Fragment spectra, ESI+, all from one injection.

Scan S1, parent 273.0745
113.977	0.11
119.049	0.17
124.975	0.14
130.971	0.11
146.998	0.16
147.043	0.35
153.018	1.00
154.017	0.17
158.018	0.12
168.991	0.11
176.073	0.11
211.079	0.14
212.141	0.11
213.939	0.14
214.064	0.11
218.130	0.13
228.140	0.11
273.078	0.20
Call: Fragments: 153.018 C7H5O4+, 147.043 C9H7O2+, 119.049 C8H7O+. [M+H]+ of C15H12O5; a weak lead is naringenin, O=C1CC(c2ccc(O)cc2)Oc2cc(O)cc(O)c21 or something close to it. Eluted at 4.8 min.

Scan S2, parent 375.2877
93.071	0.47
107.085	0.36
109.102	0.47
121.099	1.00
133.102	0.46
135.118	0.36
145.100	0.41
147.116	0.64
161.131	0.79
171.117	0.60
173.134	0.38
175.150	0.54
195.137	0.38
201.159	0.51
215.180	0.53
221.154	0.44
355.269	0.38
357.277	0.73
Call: Precursor loses H2O to 357.277. Assigned ions: 357.277 C24H37O2+, 161.131 C12H17+, 147.116 C11H15+. Ion formula C24H39O3+; adduct and structure open. Class: Steroids and steroid derivatives. Eluted at 5.9 min.

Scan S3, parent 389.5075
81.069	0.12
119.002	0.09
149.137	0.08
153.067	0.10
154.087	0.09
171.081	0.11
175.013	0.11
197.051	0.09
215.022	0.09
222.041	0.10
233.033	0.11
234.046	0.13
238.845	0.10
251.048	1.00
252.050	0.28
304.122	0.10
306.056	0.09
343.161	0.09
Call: Fragments with one fitting formula: 81.069 C6H9+. Formula: undetermined. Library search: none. Eluted at 8.5 min.

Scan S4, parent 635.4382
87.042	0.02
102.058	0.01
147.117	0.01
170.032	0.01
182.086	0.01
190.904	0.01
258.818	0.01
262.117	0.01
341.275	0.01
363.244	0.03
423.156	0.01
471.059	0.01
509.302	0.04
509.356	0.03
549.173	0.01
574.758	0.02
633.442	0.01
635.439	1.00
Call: Fragments with one fitting formula: 147.117 C11H15+, 87.042 C4H7O2+. Formula: undetermined. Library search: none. Eluted at 10.4 min.

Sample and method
The study covers: Homo sapiens, Rattus norvegicus
Mass spectrometer: maXis
Preparation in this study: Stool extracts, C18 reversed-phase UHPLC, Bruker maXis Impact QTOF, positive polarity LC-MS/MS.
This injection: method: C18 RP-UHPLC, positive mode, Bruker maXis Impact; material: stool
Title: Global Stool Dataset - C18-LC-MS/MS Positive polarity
